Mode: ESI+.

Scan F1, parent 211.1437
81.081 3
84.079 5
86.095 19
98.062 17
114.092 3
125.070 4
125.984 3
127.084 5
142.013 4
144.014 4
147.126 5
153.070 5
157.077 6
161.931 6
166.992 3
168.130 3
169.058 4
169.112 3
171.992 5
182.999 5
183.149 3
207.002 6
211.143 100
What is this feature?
Ion C11H19N2O2+, likely [M+H]+ of C11H18N2O2; structure open. Observed at 4.1 min.

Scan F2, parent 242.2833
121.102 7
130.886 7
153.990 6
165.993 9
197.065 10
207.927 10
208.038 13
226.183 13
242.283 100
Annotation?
Ion formula probably C16H36N+. Observed at 4.6 min.

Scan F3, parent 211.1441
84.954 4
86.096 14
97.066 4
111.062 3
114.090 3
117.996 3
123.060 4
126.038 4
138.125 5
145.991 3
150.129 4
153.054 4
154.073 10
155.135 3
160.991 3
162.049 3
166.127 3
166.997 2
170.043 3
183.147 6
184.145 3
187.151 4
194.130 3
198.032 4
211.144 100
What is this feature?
[M+H]+ of C11H18N2O2; a weak lead is Cyclo(proline-leucine), CC(C)CC1NC(=O)C2CCCN2C1=O or something close to it. Observed at 4.7 min.

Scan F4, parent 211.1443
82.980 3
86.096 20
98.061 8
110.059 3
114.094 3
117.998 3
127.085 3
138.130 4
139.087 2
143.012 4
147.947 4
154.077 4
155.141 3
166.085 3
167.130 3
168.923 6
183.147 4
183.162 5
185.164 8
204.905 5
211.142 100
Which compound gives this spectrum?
[M+H]+ of C11H18N2O2; a weak lead is Cyclo(proline-leucine), CC(C)CC1NC(=O)C2CCCN2C1=O or something close to it. Observed at 5.1 min.

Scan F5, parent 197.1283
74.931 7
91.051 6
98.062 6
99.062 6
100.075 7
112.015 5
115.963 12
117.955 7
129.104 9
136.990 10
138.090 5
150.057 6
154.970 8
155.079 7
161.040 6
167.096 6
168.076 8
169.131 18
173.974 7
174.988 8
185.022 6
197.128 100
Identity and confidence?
Composition C10H17N2O2+; not identified further. A better scan would help confirm this. Observed at 5.1 min.

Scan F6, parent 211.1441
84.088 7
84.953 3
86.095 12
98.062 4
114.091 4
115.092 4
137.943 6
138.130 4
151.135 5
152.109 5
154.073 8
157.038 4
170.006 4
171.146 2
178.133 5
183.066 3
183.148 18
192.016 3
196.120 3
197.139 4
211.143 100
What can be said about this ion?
[M+H]+ of C11H18N2O2; a weak lead is Cyclo(proline-leucine), CC(C)CC1NC(=O)C2CCCN2C1=O or something close to it. Observed at 5.5 min.

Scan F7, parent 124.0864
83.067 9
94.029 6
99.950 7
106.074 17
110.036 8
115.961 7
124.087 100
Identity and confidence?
Ion formula probably C6H10N3+. Observed at 5.9 min.

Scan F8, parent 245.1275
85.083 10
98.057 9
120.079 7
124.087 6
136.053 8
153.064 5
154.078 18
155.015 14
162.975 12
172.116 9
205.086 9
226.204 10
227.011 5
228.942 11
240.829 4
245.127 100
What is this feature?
[M+H]+ of C14H16N2O2; a weak lead is cyclo(L-Phe-D-Pro), O=C1NC(Cc2ccccc2)C(=O)N2CCCC12 or something close to it. Observed at 6.1 min.

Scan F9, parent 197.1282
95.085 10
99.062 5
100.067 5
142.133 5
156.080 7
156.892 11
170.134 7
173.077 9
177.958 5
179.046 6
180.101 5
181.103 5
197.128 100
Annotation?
Ion formula probably C10H17N2O2+. A better scan would help confirm this. Observed at 6.1 min.

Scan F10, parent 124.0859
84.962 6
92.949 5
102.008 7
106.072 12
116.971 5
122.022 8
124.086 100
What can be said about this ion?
Composition C6H10N3+; not identified further. A better scan would help confirm this. Observed at 6.4 min.

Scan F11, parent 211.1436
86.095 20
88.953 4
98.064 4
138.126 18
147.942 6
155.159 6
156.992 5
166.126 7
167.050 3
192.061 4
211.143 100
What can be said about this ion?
Ion C11H19N2O2+, likely [M+H]+ of C11H18N2O2; structure open. Estimated probability 0.75. Observed at 6.5 min.
Peak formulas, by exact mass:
  86.095 C5H12N+
  138.126 C9H16N+ (loss of C2H3NO2)
  211.143 precursor
Structure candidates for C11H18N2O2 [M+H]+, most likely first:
  Cyclo(proline-leucine), CC(C)CC1NC(=O)C2CCCN2C1=O, p=11%
  CC(C)CC1C(=O)NC2CCCC(=O)N21, p=6%
  none of these, p=83%

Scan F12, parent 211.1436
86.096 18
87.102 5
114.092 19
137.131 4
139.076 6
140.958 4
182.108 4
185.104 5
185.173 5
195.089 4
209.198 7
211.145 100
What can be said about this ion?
Low-mass fragments fit 114.092 C6H12NO+, 86.096 C5H12N+. Possible markers: 86.096 (leucine or isoleucine immonium). Observed at 7.0 min.

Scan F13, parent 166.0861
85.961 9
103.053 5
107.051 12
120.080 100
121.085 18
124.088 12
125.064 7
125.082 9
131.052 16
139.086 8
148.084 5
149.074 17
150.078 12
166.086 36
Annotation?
[M+H]+ of C9H11NO2, probably Phenylalanine, NC(Cc1ccccc1)C(=O)O. A better scan would help confirm this. Estimated probability 0.76. Observed at 7.1 min.
Peak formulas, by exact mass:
  103.053 C8H7+ (loss of CH5NO2)
  166.086 precursor
Structure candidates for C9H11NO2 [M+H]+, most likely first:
  Phenylalanine, NC(Cc1ccccc1)C(=O)O, p=76%
  none of these, p=24%

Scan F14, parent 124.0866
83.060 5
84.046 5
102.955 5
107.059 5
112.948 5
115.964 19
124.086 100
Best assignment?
Composition C6H10N3+; not identified further. A better scan would help confirm this. Observed at 7.2 min.

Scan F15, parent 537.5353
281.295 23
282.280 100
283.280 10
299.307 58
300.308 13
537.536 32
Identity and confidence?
[M+H]+ of C34H68N2O2; a weak lead is N-[2-(hexadecanoylamino)ethyl]hexadecanamide, CCCCCCCCCCCCCCCC(=O)NCCNC(=O)CCCCCCCCCCCCCCC or something close to it. Class: Fatty Acyls. A better scan would help confirm this. Estimated probability 0.63. Observed at 7.5 min.
Peak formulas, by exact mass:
  281.295 C18H37N2+
  282.280 C18H36NO+
  299.307 C18H39N2O+
  537.536 precursor
Structure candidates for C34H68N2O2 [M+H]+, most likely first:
  N-[2-(hexadecanoylamino)ethyl]hexadecanamide, CCCCCCCCCCCCCCCC(=O)NCCNC(=O)CCCCCCCCCCCCCCC, p=63%
  none of these, p=37%

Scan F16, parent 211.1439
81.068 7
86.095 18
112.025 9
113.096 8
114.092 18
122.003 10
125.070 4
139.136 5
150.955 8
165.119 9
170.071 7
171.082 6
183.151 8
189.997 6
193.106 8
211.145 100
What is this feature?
Low-mass fragments fit 114.092 C6H12NO+, 113.096 C7H13O+, 86.095 C5H12N+. Possible markers: 86.095 (leucine or isoleucine immonium). Observed at 7.5 min.

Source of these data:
Species named by the depositors: Homo sapiens
Instrument: maXis
Extract: SPE, 100% methanol elution
Setting: aerobic
Strain: Bacteroides sp. 3 1 19
Method: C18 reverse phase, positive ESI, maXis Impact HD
Medium: reinforced clostridial medium
Material: culture supernatant
Dataset: HMP cultures full set
